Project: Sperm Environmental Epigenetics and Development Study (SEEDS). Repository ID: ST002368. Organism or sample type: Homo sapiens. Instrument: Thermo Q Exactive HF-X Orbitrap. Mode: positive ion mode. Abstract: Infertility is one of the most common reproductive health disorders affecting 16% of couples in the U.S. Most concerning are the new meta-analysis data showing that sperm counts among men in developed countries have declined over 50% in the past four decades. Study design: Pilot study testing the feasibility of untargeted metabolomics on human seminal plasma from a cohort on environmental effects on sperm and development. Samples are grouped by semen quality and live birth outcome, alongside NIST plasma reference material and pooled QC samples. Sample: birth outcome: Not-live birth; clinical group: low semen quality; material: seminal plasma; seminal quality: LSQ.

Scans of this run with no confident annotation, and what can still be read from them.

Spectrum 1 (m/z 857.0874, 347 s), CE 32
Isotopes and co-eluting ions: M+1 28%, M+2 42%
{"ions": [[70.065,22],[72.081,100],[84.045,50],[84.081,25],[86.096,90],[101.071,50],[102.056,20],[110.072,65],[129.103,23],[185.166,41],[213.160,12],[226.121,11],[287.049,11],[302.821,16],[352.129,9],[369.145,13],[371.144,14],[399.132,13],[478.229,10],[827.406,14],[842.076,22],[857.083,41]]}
Low-mass fragments fit 129.103 C6H13N2O+, 110.072 C5H8N3+, 102.056 C4H8NO2+, 101.071 C4H9N2O+, 86.096 C5H12N+, 84.081 C5H10N+, 84.045 C4H6NO+, 72.081 C4H10N+, 70.065 C4H8N+. Often a marker: 110.072 (histidine immonium), 86.096 (leucine or isoleucine immonium), 84.081 (lysine or pipecolate immonium); isomers are possible. No confident formula. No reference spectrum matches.

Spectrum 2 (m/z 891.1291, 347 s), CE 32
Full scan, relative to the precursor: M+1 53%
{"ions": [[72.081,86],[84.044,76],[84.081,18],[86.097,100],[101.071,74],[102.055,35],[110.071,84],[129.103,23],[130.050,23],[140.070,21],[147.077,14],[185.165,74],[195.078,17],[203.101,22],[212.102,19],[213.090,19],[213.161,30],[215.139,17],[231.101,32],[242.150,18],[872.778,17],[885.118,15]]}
Low-mass fragments fit 130.050 C5H8NO3+, 129.103 C6H13N2O+, 110.071 C5H8N3+, 102.055 C4H8NO2+, 101.071 C4H9N2O+, 86.097 C5H12N+, 84.081 C5H10N+, 84.044 C4H6NO+, 72.081 C4H10N+. Often a marker: 110.071 (histidine immonium), 86.097 (leucine or isoleucine immonium), 84.081 (lysine or pipecolate immonium); isomers are possible. No confident formula. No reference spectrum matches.

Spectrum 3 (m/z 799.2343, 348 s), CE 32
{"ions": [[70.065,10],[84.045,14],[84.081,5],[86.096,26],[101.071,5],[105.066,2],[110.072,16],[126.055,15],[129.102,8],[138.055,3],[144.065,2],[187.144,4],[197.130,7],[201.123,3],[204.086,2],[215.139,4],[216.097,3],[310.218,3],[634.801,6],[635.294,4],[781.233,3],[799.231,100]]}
Low-mass fragments fit 144.065 C6H10NO3+, 138.055 C7H8NO2+, 129.102 C6H13N2O+, 126.055 C6H8NO2+, 110.072 C5H8N3+, 105.066 C3H9N2O2+, 101.071 C4H9N2O+, 86.096 C5H12N+, 84.081 C5H10N+, 84.045 C4H6NO+, 70.065 C4H8N+. Often a marker: 110.072 (histidine immonium), 86.096 (leucine or isoleucine immonium), 84.081 (lysine or pipecolate immonium); isomers are possible. No confident formula. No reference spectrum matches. The spectrum may be mixed.

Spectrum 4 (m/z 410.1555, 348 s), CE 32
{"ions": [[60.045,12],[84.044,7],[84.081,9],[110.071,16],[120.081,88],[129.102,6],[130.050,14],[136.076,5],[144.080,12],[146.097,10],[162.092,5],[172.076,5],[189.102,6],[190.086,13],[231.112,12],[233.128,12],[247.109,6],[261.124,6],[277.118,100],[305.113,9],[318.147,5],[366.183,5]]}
Low-mass fragments fit 144.080 C10H10N+, 130.050 C5H8NO3+, 129.102 C6H13N2O+, 120.081 C8H10N+, 110.071 C5H8N3+, 84.081 C5H10N+, 84.044 C4H6NO+, 60.045 C2H6NO+. Often a marker: 120.081 (phenylalanine immonium), 110.071 (histidine immonium); isomers are possible. No confident formula. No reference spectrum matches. The spectrum may be mixed.

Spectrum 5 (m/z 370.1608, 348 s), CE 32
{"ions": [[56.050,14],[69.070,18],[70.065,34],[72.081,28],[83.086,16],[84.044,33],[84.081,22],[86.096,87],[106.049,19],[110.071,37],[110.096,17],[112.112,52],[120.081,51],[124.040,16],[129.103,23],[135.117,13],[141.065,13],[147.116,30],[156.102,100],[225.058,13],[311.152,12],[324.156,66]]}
Ion formula probably C16H24N3O7+. Estimated probability 0.82. The spectrum may be mixed.
Peak assignments: 56.050: C3H6N+; 69.070: C5H9+; 70.065: C4H8N+; 72.081: C4H10N+; 83.086: C6H11+; 84.044: C4H6NO+; 84.081: C5H10N+; 86.096: C5H12N+; 106.049: C3H8NO3+; 110.071: C5H8N3+; 110.096: C7H12N+; 112.112: C7H14N+; 120.081: C8H10N+; 124.040: C6H6NO2+; 129.103: C6H13N2O+; 135.117: C10H15+; 147.116: C11H15+; 156.102: C8H14NO2+; 324.156: C15H22N3O5+ (CH2O2 lost)

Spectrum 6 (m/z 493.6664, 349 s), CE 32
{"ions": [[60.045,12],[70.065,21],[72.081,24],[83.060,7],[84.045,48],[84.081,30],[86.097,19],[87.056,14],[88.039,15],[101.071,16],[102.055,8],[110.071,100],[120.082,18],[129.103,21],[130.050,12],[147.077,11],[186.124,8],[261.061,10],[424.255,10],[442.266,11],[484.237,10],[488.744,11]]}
Low-mass fragments fit 147.077 C5H11N2O3+, 130.050 C5H8NO3+, 110.071 C5H8N3+, 102.055 C4H8NO2+, 101.071 C4H9N2O+, 88.039 C3H6NO2+, 87.056 C3H7N2O+, 86.097 C5H12N+, 84.081 C5H10N+, 84.045 C4H6NO+, 83.060 C4H7N2+, 72.081 C4H10N+, 70.065 C4H8N+, 60.045 C2H6NO+. Often a marker: 110.071 (histidine immonium), 86.097 (leucine or isoleucine immonium), 84.081 (lysine or pipecolate immonium); isomers are possible. No confident formula. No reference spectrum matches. The spectrum may be mixed.

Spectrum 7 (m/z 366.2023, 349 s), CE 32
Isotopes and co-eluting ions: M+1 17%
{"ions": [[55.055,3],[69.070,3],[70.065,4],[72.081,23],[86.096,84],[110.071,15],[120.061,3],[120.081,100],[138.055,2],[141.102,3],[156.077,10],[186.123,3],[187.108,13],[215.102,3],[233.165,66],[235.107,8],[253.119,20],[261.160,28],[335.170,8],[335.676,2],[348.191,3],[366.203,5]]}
Tentatively Phe-Leu-Ser, CC(C)CC(NC(=O)C(N)Cc1ccccc1)C(=O)NC(CO)C(=O)O or a related isomer (C18H27N3O5, [M+H]+). Likely class: Polypeptides. Estimated probability 0.52.
Candidates for C18H27N3O5 [M+H]+, with the chance of each: Phe-Ile-Ser, CCC(C)C(NC(=O)C(N)Cc1ccccc1)C(=O)NC(CO)C(=O)O: 0.17; Phe-Leu-Ser, CC(C)CC(NC(=O)C(N)Cc1ccccc1)C(=O)NC(CO)C(=O)O: 0.17; Leu-Phe-Ser, CC(C)CC(N)C(=O)NC(Cc1ccccc1)C(=O)NC(CO)C(=O)O: 0.03; other: 0.63
Peak assignments: 72.081: C4H10N+; 86.096: C5H12N+; 110.071: C5H8N3+; 120.081: C8H10N+; 156.077: C6H10N3O2+; 187.108: C8H15N2O3+; 233.165: C14H21N2O+; 235.107: C12H15N2O3+; 253.119: C12H17N2O4+; 261.160: C15H21N2O2+; 366.203: C18H28N3O5+ precursor

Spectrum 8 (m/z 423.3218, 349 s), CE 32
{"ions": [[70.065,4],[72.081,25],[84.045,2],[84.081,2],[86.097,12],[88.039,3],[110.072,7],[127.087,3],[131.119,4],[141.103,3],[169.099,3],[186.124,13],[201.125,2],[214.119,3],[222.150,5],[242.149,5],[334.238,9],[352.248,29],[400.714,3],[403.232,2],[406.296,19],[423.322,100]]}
The ion is C24H43N2O4+. A better scan would help confirm this. Estimated probability 0.94. The spectrum may be mixed.
Peak assignments: 70.065: C4H8N+; 72.081: C4H10N+; 84.045: C4H6NO+; 84.081: C5H10N+; 86.097: C5H12N+; 88.039: C3H6NO2+; 127.087: C6H11N2O+; 131.119: C6H15N2O+; 141.103: C7H13N2O+; 222.150: C13H20NO2+; 334.238: C20H32NO3+ (C4H11NO lost); 352.248: C20H34NO4+ (C4H9N lost); 406.296: C24H40NO4+ (NH3 lost); 423.322: C24H43N2O4+ precursor

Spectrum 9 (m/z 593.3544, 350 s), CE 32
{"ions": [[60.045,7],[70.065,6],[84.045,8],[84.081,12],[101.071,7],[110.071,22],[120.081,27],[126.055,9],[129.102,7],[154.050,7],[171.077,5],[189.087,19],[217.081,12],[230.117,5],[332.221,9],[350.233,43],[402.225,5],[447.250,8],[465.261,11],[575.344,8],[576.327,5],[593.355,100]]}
Candidate ion formulas, none certain: C30H49N4O8+ 0.94. Top candidate: [M+H]+ of C30H48N4O8. Under C30H49N4O8+: assigned ions: 576.327 C30H46N3O8+, 575.344 C30H47N4O7+, 465.261 C24H37N2O7+, 447.250 C24H35N2O6+, 350.233 C20H32NO4+, 332.221 C20H30NO3+, 189.087 C7H13N2O4+, 171.077 C7H11N2O3+, 154.050 C7H8NO3+, 129.102 C6H13N2O+, 126.055 C6H8NO2+, 120.081 C8H10N+, 110.071 C5H8N3+, 101.071 C4H9N2O+, 84.081 C5H10N+, 84.045 C4H6NO+, 70.065 C4H8N+, 60.045 C2H6NO+. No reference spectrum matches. The spectrum may be mixed.

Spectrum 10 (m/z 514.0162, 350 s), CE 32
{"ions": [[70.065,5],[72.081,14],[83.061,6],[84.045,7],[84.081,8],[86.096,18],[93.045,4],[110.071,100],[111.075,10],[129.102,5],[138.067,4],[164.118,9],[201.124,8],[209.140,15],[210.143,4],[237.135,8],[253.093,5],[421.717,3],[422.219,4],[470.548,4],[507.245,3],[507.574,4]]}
Low-mass fragments fit 164.118 C9H14N3+, 129.102 C6H13N2O+, 110.071 C5H8N3+, 86.096 C5H12N+, 84.081 C5H10N+, 84.045 C4H6NO+, 83.061 C4H7N2+, 72.081 C4H10N+. Often a marker: 110.071 (histidine immonium), 86.096 (leucine or isoleucine immonium); isomers are possible. No confident formula. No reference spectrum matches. The spectrum may be mixed.

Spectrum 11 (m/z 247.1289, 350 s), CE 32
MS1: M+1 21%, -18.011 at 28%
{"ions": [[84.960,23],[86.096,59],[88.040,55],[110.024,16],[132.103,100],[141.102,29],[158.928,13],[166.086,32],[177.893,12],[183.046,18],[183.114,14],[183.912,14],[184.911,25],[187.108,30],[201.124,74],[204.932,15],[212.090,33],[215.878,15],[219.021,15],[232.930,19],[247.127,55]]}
Neutral losses: CH2O2 to 201.124, C2H4O2 to 187.108, CH2O2 + H2O to 183.114. Candidate ion formulas, none certain: C10H19N2O5+ 0.79. Top candidate: [M+H]+ of C10H18N2O5. Under C10H19N2O5+: fragments: 201.124 C9H17N2O3+, 187.108 C8H15N2O3+, 166.086 C9H12NO2+, 141.102 C7H13N2O+, 132.103 C6H14NO2+, 110.024 C5H4NO2+, 88.040 C3H6NO2+, 86.096 C5H12N+. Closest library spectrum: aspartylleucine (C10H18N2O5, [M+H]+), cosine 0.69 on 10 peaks; too weak to name it.

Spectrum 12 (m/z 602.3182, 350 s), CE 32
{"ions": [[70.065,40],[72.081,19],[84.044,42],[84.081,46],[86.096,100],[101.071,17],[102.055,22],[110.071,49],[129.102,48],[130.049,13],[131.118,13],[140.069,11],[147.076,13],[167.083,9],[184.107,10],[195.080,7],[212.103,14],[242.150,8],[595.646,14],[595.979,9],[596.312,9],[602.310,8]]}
Low-mass fragments fit 147.076 C5H11N2O3+, 131.118 C6H15N2O+, 130.049 C5H8NO3+, 129.102 C6H13N2O+, 110.071 C5H8N3+, 102.055 C4H8NO2+, 101.071 C4H9N2O+, 86.096 C5H12N+, 84.081 C5H10N+, 84.044 C4H6NO+, 72.081 C4H10N+, 70.065 C4H8N+. Often a marker: 110.071 (histidine immonium), 86.096 (leucine or isoleucine immonium), 84.081 (lysine or pipecolate immonium); isomers are possible. Candidate ion formulas, none certain: C30H44N5O8+ 0.15. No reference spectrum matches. The spectrum may be mixed.

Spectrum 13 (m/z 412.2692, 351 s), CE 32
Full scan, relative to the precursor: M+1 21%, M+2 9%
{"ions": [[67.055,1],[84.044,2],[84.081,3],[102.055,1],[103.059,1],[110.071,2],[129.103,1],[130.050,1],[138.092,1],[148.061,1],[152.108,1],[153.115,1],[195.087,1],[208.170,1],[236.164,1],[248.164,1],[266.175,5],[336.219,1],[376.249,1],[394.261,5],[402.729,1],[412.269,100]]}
Ion formula probably C22H38NO6+. Estimated probability 0.51.
Peak assignments: 67.055: C5H7+; 84.044: C4H6NO+; 84.081: C5H10N+; 102.055: C4H8NO2+; 130.050: C5H8NO3+; 138.092: C8H12NO+; 148.061: C5H10NO4+; 152.108: C9H14NO+; 195.087: C7H15O6+; 208.170: C13H22NO+; 248.164: C15H22NO2+; 266.175: C15H24NO3+; 376.249: C22H34NO4+ (2 H2O lost); 412.269: C22H38NO6+ precursor

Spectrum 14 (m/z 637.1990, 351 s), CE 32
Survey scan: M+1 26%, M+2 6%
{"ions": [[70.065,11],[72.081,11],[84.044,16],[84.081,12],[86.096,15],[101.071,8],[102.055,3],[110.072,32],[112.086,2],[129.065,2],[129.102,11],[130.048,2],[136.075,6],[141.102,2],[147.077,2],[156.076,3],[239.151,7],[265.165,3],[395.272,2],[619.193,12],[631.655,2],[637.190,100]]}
Low-mass fragments fit 129.102 C6H13N2O+, 110.072 C5H8N3+, 102.055 C4H8NO2+, 101.071 C4H9N2O+, 86.096 C5H12N+, 84.081 C5H10N+, 84.044 C4H6NO+, 72.081 C4H10N+, 70.065 C4H8N+. Often a marker: 110.072 (histidine immonium), 86.096 (leucine or isoleucine immonium), 84.081 (lysine or pipecolate immonium); isomers are possible. No confident formula. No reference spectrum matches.

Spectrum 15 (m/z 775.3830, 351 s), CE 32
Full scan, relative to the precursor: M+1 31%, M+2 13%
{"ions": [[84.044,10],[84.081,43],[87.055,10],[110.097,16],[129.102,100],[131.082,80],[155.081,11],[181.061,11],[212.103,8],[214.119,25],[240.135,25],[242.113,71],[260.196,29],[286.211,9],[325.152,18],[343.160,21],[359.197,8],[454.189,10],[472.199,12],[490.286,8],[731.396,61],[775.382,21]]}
Neutral losses: CO2 to 731.396. Low-mass fragments fit 155.081 C7H11N2O2+, 131.082 C5H11N2O2+, 129.102 C6H13N2O+, 110.097 C7H12N+, 87.055 C3H7N2O+, 84.081 C5H10N+, 84.044 C4H6NO+. Often a marker: 84.081 (lysine or pipecolate immonium); isomers are possible. No confident formula. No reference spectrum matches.

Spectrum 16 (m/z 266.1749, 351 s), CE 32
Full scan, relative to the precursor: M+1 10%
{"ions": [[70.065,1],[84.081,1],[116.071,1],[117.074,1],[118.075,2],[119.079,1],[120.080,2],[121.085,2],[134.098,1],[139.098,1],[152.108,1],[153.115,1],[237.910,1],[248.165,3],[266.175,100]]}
Ion formula probably C15H24NO3+. Estimated probability 0.78.
Peak assignments: 70.065: C4H8N+; 84.081: C5H10N+; 116.071: C5H10NO2+; 120.080: C8H10N+; 248.165: C15H22NO2+ (H2O lost); 266.175: C15H24NO3+ precursor

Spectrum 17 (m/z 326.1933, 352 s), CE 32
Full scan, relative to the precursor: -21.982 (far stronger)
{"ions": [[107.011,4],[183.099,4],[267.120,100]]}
A weak lead: CAR 8:0;O, C15H29NO5, [M+Na]+. Estimated probability 0.52.
Peak assignments: 107.011: C4H4NaO2+; 267.120: C12H20NaO5+ (C3H9N lost)

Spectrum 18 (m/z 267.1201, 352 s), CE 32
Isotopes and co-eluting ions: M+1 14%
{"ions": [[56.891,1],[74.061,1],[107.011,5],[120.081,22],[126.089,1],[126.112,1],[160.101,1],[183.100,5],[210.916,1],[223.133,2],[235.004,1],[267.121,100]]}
Low-mass fragments fit 120.081 C8H10N+. Often a marker: 120.081 (phenylalanine immonium); isomers are possible. No confident formula. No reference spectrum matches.

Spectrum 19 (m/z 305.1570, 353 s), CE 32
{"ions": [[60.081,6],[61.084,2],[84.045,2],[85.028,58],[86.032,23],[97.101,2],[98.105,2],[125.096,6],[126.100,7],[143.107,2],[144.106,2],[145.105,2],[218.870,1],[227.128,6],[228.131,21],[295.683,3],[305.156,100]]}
[M+Na]+ of C12H26O7, probably Hexaethylene glycol, OCCOCCOCCOCCOCCOCCO. Likely class: Organooxygen compounds. Another ion of the same compound would help confirm this. Estimated probability 0.82. The spectrum may be mixed.
Peak assignments: 85.028: C4H5O2+; 125.096: C8H13O+; 227.128: C12H19O4+ (H7NaO3 lost); 305.156: C12H26NaO7+ precursor

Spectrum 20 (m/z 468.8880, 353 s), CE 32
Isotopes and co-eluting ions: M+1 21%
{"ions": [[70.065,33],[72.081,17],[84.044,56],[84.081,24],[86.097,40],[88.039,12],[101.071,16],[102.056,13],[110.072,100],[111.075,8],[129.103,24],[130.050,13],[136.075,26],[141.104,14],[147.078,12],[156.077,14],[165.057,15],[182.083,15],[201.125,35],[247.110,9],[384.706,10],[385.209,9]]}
Low-mass fragments fit 156.077 C6H10N3O2+, 130.050 C5H8NO3+, 110.072 C5H8N3+, 102.056 C4H8NO2+, 101.071 C4H9N2O+, 88.039 C3H6NO2+, 86.097 C5H12N+, 84.081 C5H10N+, 84.044 C4H6NO+, 72.081 C4H10N+, 70.065 C4H8N+. Often a marker: 110.072 (histidine immonium), 86.097 (leucine or isoleucine immonium), 84.081 (lysine or pipecolate immonium); isomers are possible. No confident formula. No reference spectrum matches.

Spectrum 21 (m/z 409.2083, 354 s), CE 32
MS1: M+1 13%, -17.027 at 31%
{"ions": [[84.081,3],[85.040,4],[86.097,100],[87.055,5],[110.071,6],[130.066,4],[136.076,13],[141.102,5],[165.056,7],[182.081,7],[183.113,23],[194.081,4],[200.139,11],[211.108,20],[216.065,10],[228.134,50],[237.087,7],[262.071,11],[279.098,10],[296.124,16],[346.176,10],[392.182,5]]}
Tentatively Ile-Asn-Tyr, CCC(C)C(N)C(=O)NC(CC(N)=O)C(=O)NC(Cc1ccc(O)cc1)C(=O)O or a related isomer (C19H28N4O6, [M+H]+). Likely class: Polypeptides. Estimated probability 0.53.
Candidates for C19H28N4O6 [M+H]+, with the chance of each: Ile-Asn-Tyr, CCC(C)C(N)C(=O)NC(CC(N)=O)C(=O)NC(Cc1ccc(O)cc1)C(=O)O: 0.16; Leu-Asn-Tyr, CC(C)CC(N)C(=O)NC(CC(N)=O)C(=O)NC(Cc1ccc(O)cc1)C(=O)O: 0.14; other: 0.70
Peak assignments: 85.040: C3H5N2O+; 86.097: C5H12N+; 87.055: C3H7N2O+; 110.071: C5H8N3+; 136.076: C8H10NO+; 141.102: C7H13N2O+; 182.081: C9H12NO3+; 183.113: C9H15N2O2+; 200.139: C9H18N3O2+; 211.108: C10H15N2O3+; 216.065: C12H10NO3+; 228.134: C10H18N3O3+; 237.087: C11H13N2O4+; 262.071: C13H12NO5+; 279.098: C13H15N2O5+; 296.124: C13H18N3O5+; 346.176: C18H24N3O4+ (CH5NO2 lost); 392.182: C19H26N3O6+ (NH3 lost)

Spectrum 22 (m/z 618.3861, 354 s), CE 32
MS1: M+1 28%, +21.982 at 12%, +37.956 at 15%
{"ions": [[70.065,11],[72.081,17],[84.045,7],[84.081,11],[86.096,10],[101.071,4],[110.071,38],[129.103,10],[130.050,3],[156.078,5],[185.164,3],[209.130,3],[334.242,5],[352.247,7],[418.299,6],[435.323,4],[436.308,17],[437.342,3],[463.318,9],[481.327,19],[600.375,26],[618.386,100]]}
Neutral losses: H2O to 600.375. Candidate ion formulas, none certain: C32H52N5O7+ 0.73. Top candidate: [M+H]+ of C32H51N5O7. Under C32H52N5O7+: fragments: 600.375 C32H50N5O6+, 481.327 C26H45N2O6+, 463.318 C26H43N2O5+, 435.323 C25H43N2O4+, 185.164 C10H21N2O+, 130.050 C5H8NO3+, 129.103 C6H13N2O+, 110.071 C5H8N3+, 101.071 C4H9N2O+, 86.096 C5H12N+, 84.081 C5H10N+, 84.045 C4H6NO+, 72.081 C4H10N+, 70.065 C4H8N+. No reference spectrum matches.
